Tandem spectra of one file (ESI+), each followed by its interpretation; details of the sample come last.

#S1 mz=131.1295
* 60.0558;44
* 72.0806;100 C4H10N+ loss of CH5N3
* 97.0756;5
* 114.1025;39 C5H12N3+ loss of NH3
* 131.1291;30 C5H15N4+ (precursor)
Assignment: Likely Agmatine, N=C(N)NCCCCN or a close isomer (C5H14N4, [M+H]+). It comes off at 1684 s.
Structure candidates for C5H14N4 [M+H]+, most likely first: 47% Agmatine, N=C(N)NCCCCN | 53% none of these

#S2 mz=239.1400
* 45.0338;1
* 56.0477;4
* 91.0521;2
* 133.0853;2
* 163.0723;4
* 164.1092;4
* 165.1378;2
* 166.1214;2 C10H16NO+ loss of C2H3NO2
* 193.1330;48 C11H17N2O+ loss of CH2O2
* 194.0845;5
* 194.1143;3
* 212.1299;7
* 221.1296;12
* 239.1389;100 C12H19N2O3+ (precursor)
Assignment: C12H19N2O3+; most likely C12H18N2O3 as [M+H]+. No structure assigned. A better scan would help confirm this. It comes off at 1691 s.

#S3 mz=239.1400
* 41.0395;18 C3H5+
* 42.0337;65 C2H4N+
* 43.0534;41 C3H7+
* 53.0383;28 C4H5+
* 55.0159;25
* 58.0643;41 C3H8N+
* 67.0537;24 C5H7+
* 79.0532;36 C6H7+
* 81.0692;38 C6H9+
* 82.0648;68 C5H8N+
* 91.0546;37 C7H7+
* 97.0888;100
* 109.0854;26
* 110.0585;26
* 112.0744;24
* 124.0731;21
* 148.1106;33
* 165.1375;23 C10H17N2+ loss of C2H2O3
Assignment: Best ion formula, uncertain: C12H19N2O3+. It comes off at 1692 s.

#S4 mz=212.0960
* 41.0383;48 C3H5+
* 42.0336;4 C2H4N+
* 44.0493;15 C2H6N+
* 45.0332;17 C2H5O+
* 46.0648;8 C2H8N+
* 57.0572;3
* 58.0651;100 C3H8N+ dimethyliminium
* 59.0489;7 C3H7O+
* 70.0652;4 C4H8N+
* 72.0806;23 C4H10N+
* 86.0962;2
* 88.0755;14 C4H10NO+
* 123.0110;4 C3H7O3S+ loss of C4H11NO
Assignment: [M]+ of C7H18NO4S, probably C[N+](C)(CCO)CCCS(=O)(=O)[O-]. It comes off at 1694 s.
Structure candidates for C7H17NO4S [M]+, most likely first: 81% C[N+](C)(CCO)CCCS(=O)(=O)[O-] | 19% none of these

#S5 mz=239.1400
* 45.0332;3 C2H5O+
* 56.0487;5 C3H6N+
* 95.0871;2
* 105.0315;1
* 133.0884;2
* 149.0215;3
* 150.0885;2
* 150.1227;5
* 164.1137;3
* 165.1389;3 C10H17N2+ loss of C2H2O3
* 176.1071;6 C11H14NO+ loss of CH5NO2
* 193.1333;61 C11H17N2O+ loss of CH2O2
* 212.1257;5
* 221.1294;36
* 223.1136;1
* 239.1390;100 C12H19N2O3+ (precursor)
Assignment: Composition C12H19N2O3+; not identified further. A better scan would help confirm this. It comes off at 1695 s.
Structure candidates for C12H18N2O3 [M+H]+, most likely first: 4% O=C(O)C1C2CNCC(C2)C2CCCC(=O)N21 | 4% 2-amino-6-(2-formyl-5-methylpyrrol-1-yl)hexanoic acid, Cc1ccc(C=O)n1CCCCC(N)C(=O)O (in silico) | 3% O=C(O)C1CC2(CN1)CC1(CCCC1)NC2=O | 89% none of these

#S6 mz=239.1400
* 56.0496;10 C3H6N+
* 102.0619;8
* 110.0589;8 C6H8NO+
* 124.0767;12
* 125.0839;9
* 125.0953;8 C8H13O+
* 134.0948;8
* 136.1098;15
* 148.1130;28
* 149.0953;12 C10H13O+ loss of C2H6N2O2
* 151.1225;12 C9H15N2+ loss of C3H4O3
* 154.0678;9
* 164.1055;21
* 165.1387;44 C10H17N2+ loss of C2H2O3
* 166.1232;11 C10H16NO+ loss of C2H3NO2
* 176.1050;22
* 193.1329;100 C11H17N2O+ loss of CH2O2
* 212.1288;23
Assignment: Composition C12H19N2O3+; not identified further. A better scan would help confirm this. It comes off at 1695 s.
Structure candidates for C12H18N2O3 [M+H]+, most likely first: 4% O=C(O)C1C2CNCC(C2)C2CCCC(=O)N21 | 4% 2-amino-6-(2-formyl-5-methylpyrrol-1-yl)hexanoic acid, Cc1ccc(C=O)n1CCCCC(N)C(=O)O (in silico) | 3% O=C(O)C1CC2(CN1)CC1(CCCC1)NC2=O | 89% none of these

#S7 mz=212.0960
* 41.0382;12 C3H5+
* 44.0489;1
* 45.0331;3 C2H5O+
* 46.0649;5 C2H8N+
* 58.0648;10 C3H8N+
* 59.0489;10 C3H7O+
* 72.0804;23 C4H10N+
* 86.0961;1
* 88.0755;4 C4H10NO+
* 90.0913;35 C4H12NO+
* 123.0108;35 C3H7O3S+ loss of C4H11NO
* 166.0530;1
* 168.0688;17 C5H14NO3S+ loss of C2H4O
* 212.0951;100 C7H18NO4S+ (precursor)
Assignment: Composition C7H18NO4S+; not identified further. It comes off at 1697 s.
Structure candidates for C7H17NO4S [M+H]+, most likely first: 30% C[N+](C)(CCO)CCCS(=O)(=O)[O-] | 70% none of these

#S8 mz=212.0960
* 41.0382;49 C3H5+
* 42.0336;5 C2H4N+
* 44.0491;12 C2H6N+
* 45.0332;16 C2H5O+
* 46.0647;8 C2H8N+
* 57.0572;3
* 58.0650;100 C3H8N+ dimethyliminium
* 59.0487;6 C3H7O+
* 70.0648;5 C4H8N+
* 72.0805;23 C4H10N+
* 88.0755;13 C4H10NO+
* 123.0106;3
Assignment: [M]+ of C7H18NO4S, probably C[N+](C)(CCO)CCCS(=O)(=O)[O-]. It comes off at 1697 s.
Structure candidates for C7H17NO4S [M]+, most likely first: 81% C[N+](C)(CCO)CCCS(=O)(=O)[O-] | 19% none of these

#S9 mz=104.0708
* 57.0330;50 C3H5O+ loss of CH5NO
* 58.0651;28 C3H8N+ loss of CH2O2
* 59.0614;3
* 73.0631;3
* 75.0440;5 C3H7O2+ loss of CH3N
* 86.0600;100 C4H8NO+ loss of H2O
* 87.0441;4 C4H7O2+ loss of NH3
* 104.0701;38 C4H10NO2+ (precursor)
Assignment: [M+H]+ of C4H9NO2; a weak lead is 3-aminoisobutanoic acid, CC(CN)C(=O)O or something close to it. It comes off at 1701 s.
Structure candidates for C4H9NO2 [M+H]+, most likely first: 40% 3-aminoisobutanoic acid, CC(CN)C(=O)O | 60% none of these

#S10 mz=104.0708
* 41.0381;28 C3H5+ loss of CH5NO2
* 43.0180;6 C2H3O+ loss of C2H7NO
* 44.9970;5 CHO2+ loss of C3H9N
* 45.0347;13
* 45.0580;7
* 55.0537;9
* 57.0337;100 C3H5O+ loss of CH5NO
* 58.0642;24 C3H8N+ loss of CH2O2
* 59.0475;3
* 60.0812;6 C3H10N+ loss of CO2
* 73.0626;3
* 75.0439;11 C3H7O2+ loss of CH3N
* 77.0118;7
* 77.0395;9
Assignment: Likely 3-aminoisobutanoic acid, CC(CN)C(=O)O or a close isomer (C4H9NO2, [M+H]+). It comes off at 1702 s.
Structure candidates for C4H9NO2 [M+H]+, most likely first: 45% 3-aminoisobutanoic acid, CC(CN)C(=O)O | 55% none of these

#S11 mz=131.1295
* 60.0553;37
* 72.0805;100 C4H10N+ loss of CH5N3
* 97.0758;3
* 114.1025;30 C5H12N3+ loss of NH3
* 131.1290;22 C5H15N4+ (precursor)
Assignment: Likely Agmatine, N=C(N)NCCCCN or a close isomer (C5H14N4, [M+H]+). It comes off at 1713 s.
Structure candidates for C5H14N4 [M+H]+, most likely first: 47% Agmatine, N=C(N)NCCCCN | 53% none of these

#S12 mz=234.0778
* 112.0732;15 C4H11NNaO+
* 144.9927;73 C3H6NaO3S+ loss of C4H11NO
* 234.0772;100 C7H17NNaO4S+ (precursor)
Assignment: C7H17NNaO4S+; most likely C7H17NO4S as [M+Na]+. No structure assigned. It comes off at 1715 s.
Structure candidates for C7H17NO4S [M+Na]+, most likely first: 33% C[N+](C)(CCO)CCCS(=O)(=O)[O-] | 67% none of these

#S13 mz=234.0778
* 84.0796;9
* 111.0445;2
* 111.0754;3
* 112.0734;18 C4H11NNaO+
* 130.1227;2
* 139.0756;3
* 144.9931;100 C3H6NaO3S+ loss of C4H11NO
* 146.0982;5
* 234.0757;19 C7H17NNaO4S+ (precursor)
Assignment: C7H17NNaO4S+; most likely C7H17NO4S as [M+Na]+. No structure assigned. It comes off at 1715 s.
Structure candidates for C7H17NO4S [M+Na]+, most likely first: 32% C[N+](C)(CCO)CCCS(=O)(=O)[O-] | 68% none of these

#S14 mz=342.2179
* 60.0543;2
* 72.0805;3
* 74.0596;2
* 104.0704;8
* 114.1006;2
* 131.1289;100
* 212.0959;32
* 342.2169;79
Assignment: By mass alone: 131.1289 C5H15N4+, 104.0704 C4H10NO2+. No confident formula. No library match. It comes off at 1721 s.

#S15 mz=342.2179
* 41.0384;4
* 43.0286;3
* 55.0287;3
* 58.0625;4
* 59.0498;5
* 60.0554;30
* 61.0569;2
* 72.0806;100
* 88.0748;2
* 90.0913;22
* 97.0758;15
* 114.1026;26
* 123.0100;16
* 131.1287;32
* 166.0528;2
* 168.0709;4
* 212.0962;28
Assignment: By mass alone: 131.1287 C5H15N4+, 114.1026 C5H12N3+, 97.0758 C5H9N2+, 90.0913 C4H12NO+, 72.0806 C4H10N+. No confident formula. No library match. It comes off at 1722 s.

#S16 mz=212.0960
* 41.0382;13 C3H5+
* 44.0494;1
* 45.0331;4 C2H5O+
* 46.0649;6 C2H8N+
* 58.0649;10 C3H8N+
* 59.0489;10 C3H7O+
* 72.0806;23 C4H10N+
* 86.0958;1
* 88.0756;4 C4H10NO+
* 90.0913;37 C4H12NO+
* 123.0109;35 C3H7O3S+ loss of C4H11NO
* 166.0530;1
* 168.0688;17 C5H14NO3S+ loss of C2H4O
* 212.0952;100 C7H18NO4S+ (precursor)
Assignment: Composition C7H18NO4S+; not identified further. Class: Organic sulfonic acids and derivatives. It comes off at 1724 s.
Structure candidates for C7H17NO4S [M+H]+, most likely first: 30% C[N+](C)(CCO)CCCS(=O)(=O)[O-] | 70% none of these

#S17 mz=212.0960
* 41.0383;49 C3H5+
* 42.0337;4
* 44.0493;15 C2H6N+
* 45.0331;17 C2H5O+
* 46.0648;10 C2H8N+
* 57.0572;2
* 58.0651;100 C3H8N+ dimethyliminium
* 59.0488;7 C3H7O+
* 70.0651;4 C4H8N+
* 72.0805;22 C4H10N+
* 86.0960;2
* 88.0755;14 C4H10NO+
* 123.0109;4
Assignment: [M]+ of C7H18NO4S, probably C[N+](C)(CCO)CCCS(=O)(=O)[O-]. It comes off at 1724 s.
Structure candidates for C7H17NO4S [M]+, most likely first: 81% C[N+](C)(CCO)CCCS(=O)(=O)[O-] | 19% none of these

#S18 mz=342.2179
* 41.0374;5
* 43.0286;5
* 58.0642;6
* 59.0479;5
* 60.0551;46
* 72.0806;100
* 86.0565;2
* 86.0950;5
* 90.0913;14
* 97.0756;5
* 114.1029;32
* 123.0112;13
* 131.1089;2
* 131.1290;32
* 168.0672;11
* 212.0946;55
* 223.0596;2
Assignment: By mass alone: 131.1290 C5H15N4+, 114.1029 C5H12N3+, 90.0913 C4H12NO+, 72.0806 C4H10N+. Tentative formulas, best first: C20H28N3O2+ (62% of fragment height). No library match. It comes off at 1726 s.

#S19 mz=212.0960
* 41.0383;13 C3H5+
* 44.0493;1
* 45.0330;3 C2H5O+
* 46.0650;5 C2H8N+
* 58.0649;10 C3H8N+
* 59.0489;10 C3H7O+
* 72.0807;24 C4H10N+
* 86.0959;1
* 88.0755;3 C4H10NO+
* 90.0914;38 C4H12NO+
* 123.0110;36 C3H7O3S+ loss of C4H11NO
* 130.1218;1
* 166.0532;1
* 168.0688;16 C5H14NO3S+ loss of C2H4O
* 212.0953;100 C7H18NO4S+ (precursor)
Assignment: Composition C7H18NO4S+; not identified further. It comes off at 1727 s.
Structure candidates for C7H17NO4S [M+H]+, most likely first: 30% C[N+](C)(CCO)CCCS(=O)(=O)[O-] | 70% none of these

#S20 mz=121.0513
* 43.0287;2
* 52.0180;4 C3H2N+ loss of C2H3N3
* 67.0290;11 C3H3N2+ loss of C2H2N2
* 94.0399;47 C4H4N3+ loss of HCN
* 121.0511;100 C5H5N4+ (precursor)
Assignment: [M+H]+ of C5H4N4, probably Purine, c1ncc2nc[nH]c2n1. It comes off at 1730 s.
Structure candidates for C5H4N4 [M+H]+, most likely first: 86% Purine, c1ncc2nc[nH]c2n1 | 14% none of these

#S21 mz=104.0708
* 44.0489;6 C2H6N+ loss of C2H4O2
* 57.0334;24 C3H5O+ loss of CH5NO
* 58.0643;4 C3H8N+ loss of CH2O2
* 59.0582;3
* 72.0808;4
* 75.0559;2
* 77.0395;2
* 86.0597;100 C4H8NO+ loss of H2O
* 104.0694;19 C4H10NO2+ (precursor)
Assignment: [M+H]+ of C4H9NO2; a weak lead is 3-aminoisobutanoic acid, CC(CN)C(=O)O or something close to it. It comes off at 1735 s.
Structure candidates for C4H9NO2 [M+H]+, most likely first: 40% 3-aminoisobutanoic acid, CC(CN)C(=O)O | 60% none of these

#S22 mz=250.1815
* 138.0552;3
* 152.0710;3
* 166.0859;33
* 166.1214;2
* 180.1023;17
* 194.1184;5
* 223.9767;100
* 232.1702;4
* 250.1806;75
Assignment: Best ion formula, uncertain: C15H24NO2+. It comes off at 1742 s.

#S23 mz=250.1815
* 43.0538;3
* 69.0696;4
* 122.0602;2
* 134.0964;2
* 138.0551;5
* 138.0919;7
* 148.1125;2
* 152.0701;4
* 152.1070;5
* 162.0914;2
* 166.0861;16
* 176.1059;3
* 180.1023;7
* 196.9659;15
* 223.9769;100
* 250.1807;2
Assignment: Best ion formula, uncertain: C15H24NO2+. Much of the strong signal is not assigned to this ion. It comes off at 1742 s.

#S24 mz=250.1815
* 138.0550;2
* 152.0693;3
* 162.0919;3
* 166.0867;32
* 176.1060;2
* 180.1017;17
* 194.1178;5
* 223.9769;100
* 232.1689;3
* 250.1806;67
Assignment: Best ion formula, uncertain: C15H24NO2+. It comes off at 1745 s.

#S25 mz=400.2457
* 43.0540;14 C3H7+
* 57.0330;4 C3H5O+
* 71.0489;3
* 103.0383;3
* 108.9037;4
* 124.1124;2
* 149.0952;2
* 165.1386;28 C10H17N2+
* 176.1069;3
* 193.1338;100 C11H17N2O+
Assignment: Best ion formula, uncertain: C19H34N3O6+. This ion alone may not settle the call. It comes off at 1748 s.

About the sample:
Source: Mus musculus
MS platform: Agilent 6545 series quadrupole
Strain: C57BL/6
Material: feces
Treatment: naive, no treatment
Time: day 0
Mouse group: C
Study: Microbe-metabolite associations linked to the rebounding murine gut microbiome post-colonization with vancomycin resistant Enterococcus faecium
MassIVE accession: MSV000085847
